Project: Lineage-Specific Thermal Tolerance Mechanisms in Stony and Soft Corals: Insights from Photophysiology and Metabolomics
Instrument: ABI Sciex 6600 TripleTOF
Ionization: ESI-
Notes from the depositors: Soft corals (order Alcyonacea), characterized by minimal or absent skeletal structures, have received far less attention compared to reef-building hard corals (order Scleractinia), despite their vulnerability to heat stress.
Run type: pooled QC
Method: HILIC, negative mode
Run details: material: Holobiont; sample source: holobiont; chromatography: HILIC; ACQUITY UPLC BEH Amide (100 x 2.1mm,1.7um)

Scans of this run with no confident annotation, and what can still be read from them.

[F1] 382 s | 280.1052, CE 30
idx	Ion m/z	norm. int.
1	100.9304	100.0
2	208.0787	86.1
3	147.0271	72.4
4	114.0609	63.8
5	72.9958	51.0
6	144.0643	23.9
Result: Ion formula C10H18NO8-; adduct and structure open. This scan alone may not settle the call. Much of the strong signal is not assigned to this ion.

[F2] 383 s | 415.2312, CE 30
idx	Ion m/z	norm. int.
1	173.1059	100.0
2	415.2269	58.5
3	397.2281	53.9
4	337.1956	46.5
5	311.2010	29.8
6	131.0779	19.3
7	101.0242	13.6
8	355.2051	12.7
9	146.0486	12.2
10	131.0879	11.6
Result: C17H31N6O6-; most likely C17H32N6O6 as [M-H]-. No structure assigned. This scan alone may not settle the call. Estimated probability 0.93.
Peak formulas, by exact mass: 101.0242 C4H5O3-; 131.0879 C10H11-; 311.2010 C10H27N6O5-; 415.2269 C17H31N6O6- (precursor)

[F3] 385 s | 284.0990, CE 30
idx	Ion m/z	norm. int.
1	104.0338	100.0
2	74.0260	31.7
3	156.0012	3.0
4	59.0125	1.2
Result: C9H18NO9-; most likely C9H19NO9 as [M-H]-. No structure assigned. Estimated probability 0.84. The spectrum may be mixed.
Peak formulas, by exact mass: 74.0260 C2H4NO2-; 104.0338 C3H6NO3-
Possible structures (probability): 0.16 NC(CO)C(=O)OC(O)C(O)C(O)C(O)C(O)CO as [M-H]- (in silico); 0.07 NC(CO)C(=O)OCC(O)C(O)C(O)CO as [M+HCOO]-; 0.77 none of these

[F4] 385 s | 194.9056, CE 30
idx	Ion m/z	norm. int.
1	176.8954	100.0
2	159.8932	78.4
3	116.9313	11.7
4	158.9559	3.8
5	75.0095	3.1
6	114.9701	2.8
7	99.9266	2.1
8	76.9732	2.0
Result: Likely inorganic or metal-containing ion. Estimated probability 0.80.

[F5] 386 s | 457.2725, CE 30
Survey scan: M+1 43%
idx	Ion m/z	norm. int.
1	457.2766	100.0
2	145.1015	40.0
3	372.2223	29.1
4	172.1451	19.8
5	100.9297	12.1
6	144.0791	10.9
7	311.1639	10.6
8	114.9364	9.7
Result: Tentative formulas, best first: C24H42O6P- 0.68. Top candidate: [M-H]- of C24H43O6P. If C24H42O6P-: main product ions: 311.1639 C13H28O6P-, 145.1015 C11H13-. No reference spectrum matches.

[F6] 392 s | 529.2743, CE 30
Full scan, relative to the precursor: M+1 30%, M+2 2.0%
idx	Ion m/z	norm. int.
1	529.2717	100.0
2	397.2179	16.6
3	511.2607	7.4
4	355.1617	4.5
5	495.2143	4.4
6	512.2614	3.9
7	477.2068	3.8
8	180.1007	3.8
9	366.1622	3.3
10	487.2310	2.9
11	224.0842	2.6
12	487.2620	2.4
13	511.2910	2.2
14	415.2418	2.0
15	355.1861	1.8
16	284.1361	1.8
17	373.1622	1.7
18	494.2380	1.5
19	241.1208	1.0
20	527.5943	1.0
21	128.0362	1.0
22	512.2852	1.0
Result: Neutral losses: H2O to 511.2607, C2H2O to 487.2620. Tentative formulas, best first: C25H41N2O10- 0.17. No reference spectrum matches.

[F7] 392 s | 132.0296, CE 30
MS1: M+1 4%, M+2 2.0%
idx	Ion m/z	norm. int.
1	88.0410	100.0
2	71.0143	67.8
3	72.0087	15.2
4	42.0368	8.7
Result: Ion formula C4H6NO4-; adduct and structure open. This scan alone may not settle the call. Estimated probability 0.98.
Peak formulas, by exact mass: 71.0143 C3H3O2-; 72.0087 C2H2NO2-; 88.0410 C3H6NO2-

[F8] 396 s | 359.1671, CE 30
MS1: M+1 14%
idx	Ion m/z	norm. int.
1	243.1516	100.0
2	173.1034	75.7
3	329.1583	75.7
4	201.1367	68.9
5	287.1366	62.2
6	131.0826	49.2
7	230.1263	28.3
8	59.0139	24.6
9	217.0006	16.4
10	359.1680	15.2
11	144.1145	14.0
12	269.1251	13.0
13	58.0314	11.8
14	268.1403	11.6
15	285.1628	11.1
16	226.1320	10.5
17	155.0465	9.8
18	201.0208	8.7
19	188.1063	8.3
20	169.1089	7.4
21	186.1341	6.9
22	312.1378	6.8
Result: C13H23N6O6-; most likely C13H24N6O6 as [M-H]-. No structure assigned. Likely class: Polypeptides. This scan alone may not settle the call. Estimated probability 0.92.
Peak formulas, by exact mass: 59.0139 C2H3O2-; 131.0826 C5H11N2O2-; 144.1145 C6H14N3O-; 155.0465 C6H7N2O3-; 169.1089 C7H13N4O-; 173.1034 C6H13N4O2-; 186.1341 C7H16N5O-; 230.1263 C8H16N5O3-; 268.1403 C11H18N5O3-; 269.1251 C11H17N4O4-; 287.1366 C11H19N4O5-; 329.1583 C12H21N6O5-; 359.1680 C13H23N6O6- (precursor)

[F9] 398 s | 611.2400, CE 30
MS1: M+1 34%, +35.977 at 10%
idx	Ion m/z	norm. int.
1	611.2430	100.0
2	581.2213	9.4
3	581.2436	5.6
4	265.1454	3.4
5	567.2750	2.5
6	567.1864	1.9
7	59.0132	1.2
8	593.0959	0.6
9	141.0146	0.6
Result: Small ions: 59.0132 C2H3O2-. Tentative formulas, best first: C35H35N2O8- 0.10. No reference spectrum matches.

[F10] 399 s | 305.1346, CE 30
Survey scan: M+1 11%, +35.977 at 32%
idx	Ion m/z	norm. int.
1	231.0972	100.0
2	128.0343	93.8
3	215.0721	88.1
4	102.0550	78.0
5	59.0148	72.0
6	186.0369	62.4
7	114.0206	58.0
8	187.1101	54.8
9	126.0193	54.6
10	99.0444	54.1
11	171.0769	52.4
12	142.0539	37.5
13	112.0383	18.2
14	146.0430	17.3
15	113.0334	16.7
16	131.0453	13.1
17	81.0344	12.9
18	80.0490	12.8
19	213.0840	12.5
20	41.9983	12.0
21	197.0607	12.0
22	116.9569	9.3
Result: Best ion formula, uncertain: C12H21N2O7-. Another ion of the same compound would help confirm this. Estimated probability 0.67.
Peak formulas, by exact mass: 41.9983 CNO-; 59.0148 C2H3O2-; 80.0490 C5H6N-; 81.0344 C5H5O-; 99.0444 C5H7O2-; 102.0550 C4H8NO2-; 114.0206 C4H4NO3-; 126.0193 C5H4NO3-; 128.0343 C5H6NO3-; 131.0453 C4H7N2O3-; 171.0769 C7H11N2O3-; 187.1101 C8H15N2O3-; 231.0972 C9H15N2O5-

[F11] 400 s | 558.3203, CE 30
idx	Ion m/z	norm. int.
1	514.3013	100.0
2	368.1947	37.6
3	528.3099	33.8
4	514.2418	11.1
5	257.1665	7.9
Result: Neutral losses: CH2O to 528.3099. Tentative formulas, best first: C28H49NO8P- 0.41. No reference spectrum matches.

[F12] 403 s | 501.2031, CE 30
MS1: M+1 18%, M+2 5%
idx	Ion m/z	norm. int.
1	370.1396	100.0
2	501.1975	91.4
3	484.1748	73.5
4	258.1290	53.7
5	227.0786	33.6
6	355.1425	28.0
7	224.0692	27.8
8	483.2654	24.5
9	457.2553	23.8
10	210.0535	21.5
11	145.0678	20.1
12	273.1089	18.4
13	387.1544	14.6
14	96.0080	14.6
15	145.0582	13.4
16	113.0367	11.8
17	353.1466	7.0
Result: [M-H]- of C18H30N8O9; a weak lead is NC(=O)CCC(NC(=O)C(CCC(N)=O)NC(=O)C(CC(N)=O)NC(=O)C(N)CC(N)=O)C(=O)O or something close to it. This scan alone may not settle the call. Estimated probability 0.51.
Peak formulas, by exact mass: 96.0080 C4H2NO2-; 113.0367 C4H5N2O2-; 484.1748 C18H26N7O9-
Possible structures for C18H30N8O9 [M-H]- (probability): 0.34 NC(=O)CCC(NC(=O)C(CCC(N)=O)NC(=O)C(CC(N)=O)NC(=O)C(N)CC(N)=O)C(=O)O; 0.66 none of these

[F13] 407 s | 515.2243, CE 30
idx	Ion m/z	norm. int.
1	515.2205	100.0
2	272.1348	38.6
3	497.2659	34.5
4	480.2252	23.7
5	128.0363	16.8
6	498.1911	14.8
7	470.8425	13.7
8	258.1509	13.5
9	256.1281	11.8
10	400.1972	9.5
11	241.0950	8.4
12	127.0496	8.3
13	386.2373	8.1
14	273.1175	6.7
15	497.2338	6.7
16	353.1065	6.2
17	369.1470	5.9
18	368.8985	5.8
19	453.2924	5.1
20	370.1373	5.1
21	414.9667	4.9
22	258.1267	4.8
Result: No formula scored well. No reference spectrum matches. The spectrum may be mixed.

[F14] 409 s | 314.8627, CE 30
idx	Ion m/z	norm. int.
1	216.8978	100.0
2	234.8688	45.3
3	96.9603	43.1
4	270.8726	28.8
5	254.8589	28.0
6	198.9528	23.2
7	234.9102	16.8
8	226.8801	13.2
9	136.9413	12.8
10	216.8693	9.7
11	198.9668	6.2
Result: Likely inorganic or metal-containing ion. This scan alone may not settle the call. Estimated probability 0.78. The spectrum may be mixed.

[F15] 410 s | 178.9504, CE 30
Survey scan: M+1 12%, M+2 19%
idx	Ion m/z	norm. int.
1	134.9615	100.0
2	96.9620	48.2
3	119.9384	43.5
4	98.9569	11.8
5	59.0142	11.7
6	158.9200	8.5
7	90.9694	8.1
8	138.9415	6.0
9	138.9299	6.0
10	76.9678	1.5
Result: Likely inorganic or metal-containing ion. Estimated probability 0.80.

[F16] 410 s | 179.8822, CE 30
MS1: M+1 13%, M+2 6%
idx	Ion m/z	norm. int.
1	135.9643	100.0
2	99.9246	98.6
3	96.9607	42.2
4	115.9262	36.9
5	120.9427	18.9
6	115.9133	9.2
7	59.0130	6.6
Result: Likely inorganic or metal-containing ion. This scan alone may not settle the call. Estimated probability 0.78.

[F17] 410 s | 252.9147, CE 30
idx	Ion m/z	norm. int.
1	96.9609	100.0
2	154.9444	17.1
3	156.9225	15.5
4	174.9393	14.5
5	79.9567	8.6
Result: Likely inorganic or metal-containing ion. This scan alone may not settle the call. Estimated probability 0.78.

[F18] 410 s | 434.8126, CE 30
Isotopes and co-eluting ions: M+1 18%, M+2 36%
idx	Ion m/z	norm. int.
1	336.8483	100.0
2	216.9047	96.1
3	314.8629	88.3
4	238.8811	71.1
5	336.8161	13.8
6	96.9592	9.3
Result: Likely inorganic or metal-containing ion. Estimated probability 0.80.

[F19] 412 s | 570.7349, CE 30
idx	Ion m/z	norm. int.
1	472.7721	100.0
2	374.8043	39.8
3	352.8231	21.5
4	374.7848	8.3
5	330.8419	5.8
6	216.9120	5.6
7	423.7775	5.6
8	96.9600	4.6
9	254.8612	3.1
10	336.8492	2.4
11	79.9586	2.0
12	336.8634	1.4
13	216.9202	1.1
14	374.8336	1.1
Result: Likely inorganic or metal-containing ion. Estimated probability 0.80.

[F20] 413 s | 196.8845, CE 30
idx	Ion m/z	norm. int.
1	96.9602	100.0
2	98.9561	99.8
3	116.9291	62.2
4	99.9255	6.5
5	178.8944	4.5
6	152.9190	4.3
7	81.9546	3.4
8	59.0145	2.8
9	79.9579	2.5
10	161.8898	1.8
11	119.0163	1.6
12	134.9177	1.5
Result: Likely inorganic or metal-containing ion. Estimated probability 0.80. The spectrum may be mixed.

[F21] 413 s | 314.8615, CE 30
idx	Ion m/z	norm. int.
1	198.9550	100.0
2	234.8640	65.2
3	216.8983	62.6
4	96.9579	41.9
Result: Likely inorganic or metal-containing ion. This scan alone may not settle the call. Estimated probability 0.78. The spectrum may be mixed.

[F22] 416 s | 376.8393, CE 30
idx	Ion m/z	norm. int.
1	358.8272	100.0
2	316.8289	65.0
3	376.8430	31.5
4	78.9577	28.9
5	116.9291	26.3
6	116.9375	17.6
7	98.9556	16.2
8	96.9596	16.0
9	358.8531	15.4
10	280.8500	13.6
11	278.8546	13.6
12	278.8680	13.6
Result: Likely inorganic or metal-containing ion. This scan alone may not settle the call. Estimated probability 0.77.
